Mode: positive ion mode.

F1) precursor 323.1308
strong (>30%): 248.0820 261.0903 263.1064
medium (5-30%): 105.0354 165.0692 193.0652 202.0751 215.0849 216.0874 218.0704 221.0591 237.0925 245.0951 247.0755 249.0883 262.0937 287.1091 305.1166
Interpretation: Ion formula probably C20H19O4+. Estimated probability 0.62. Eluted at 3.2 min.
Peak formulas, by exact mass: 105.0354 C7H5O+; 165.0692 C13H9+; 193.0652 C14H9O+; 215.0849 C17H11+; 221.0591 C15H9O2+; 237.0925 C16H13O2+ (loss of C4H6O2); 245.0951 C18H13O+ (loss of C2H6O3); 247.0755 C17H11O2+ (loss of C3H8O2); 261.0903 C18H13O2+ (loss of C2H6O2); 263.1064 C18H15O2+ (loss of C2H4O2); 287.1091 C20H15O2+ (loss of 2 H2O); 305.1166 C20H17O3+ (loss of H2O)

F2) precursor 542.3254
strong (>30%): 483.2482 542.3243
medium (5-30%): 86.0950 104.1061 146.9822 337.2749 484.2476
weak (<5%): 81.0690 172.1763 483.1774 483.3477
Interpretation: Ion C26H50NNaO7P+, likely [M+Na]+ of C26H50NO7P; structure open. Class: Glycerophospholipids. Estimated probability 0.97. Eluted at 3.7 min.
Peak formulas, by exact mass: 86.0950 C5H12N+; 104.1061 C5H14NO+; 146.9822 C2H5NaO4P+; 483.2482 C23H41NaO7P+ (loss of C3H9N); 484.2476 C22H40NNaO7P+ (loss of C4H10); 542.3243 C26H50NNaO7P+ precursor

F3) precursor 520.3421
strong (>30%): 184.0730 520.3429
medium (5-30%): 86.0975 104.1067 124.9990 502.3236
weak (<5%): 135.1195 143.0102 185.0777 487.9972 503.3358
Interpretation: Ion C26H51NO7P+, likely [M+H]+ of C26H50NO7P; structure open. Class: Glycerophospholipids. Estimated probability 0.95. Eluted at 4.0 min.
Peak formulas, by exact mass: 86.0975 C5H12N+; 104.1067 C5H14NO+; 124.9990 C2H6O4P+; 184.0730 C5H15NO4P+; 502.3236 C26H49NO6P+ (loss of H2O); 520.3429 C26H51NO7P+ precursor

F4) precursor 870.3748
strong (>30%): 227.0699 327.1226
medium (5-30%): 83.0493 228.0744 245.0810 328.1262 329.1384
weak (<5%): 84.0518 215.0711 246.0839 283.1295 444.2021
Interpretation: Ion formula probably C48H56NO14+. This ion alone may not settle the call. Estimated probability 0.85. Eluted at 4.2 min.
Peak formulas, by exact mass: 83.0493 C5H7O+; 227.0699 C14H11O3+; 245.0810 C14H13O4+; 327.1226 C19H19O5+; 329.1384 C19H21O5+; 444.2021 C24H30NO7+

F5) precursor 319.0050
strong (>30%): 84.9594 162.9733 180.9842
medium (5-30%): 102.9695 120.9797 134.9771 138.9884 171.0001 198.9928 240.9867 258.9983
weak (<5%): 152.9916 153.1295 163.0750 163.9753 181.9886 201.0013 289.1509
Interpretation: Likely inorganic or metal-containing ion. Estimated probability 0.80. Eluted at 7.9 min.

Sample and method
Instrument: Maxis II HD Bruker q-TOF
Run details: run type: standard
Data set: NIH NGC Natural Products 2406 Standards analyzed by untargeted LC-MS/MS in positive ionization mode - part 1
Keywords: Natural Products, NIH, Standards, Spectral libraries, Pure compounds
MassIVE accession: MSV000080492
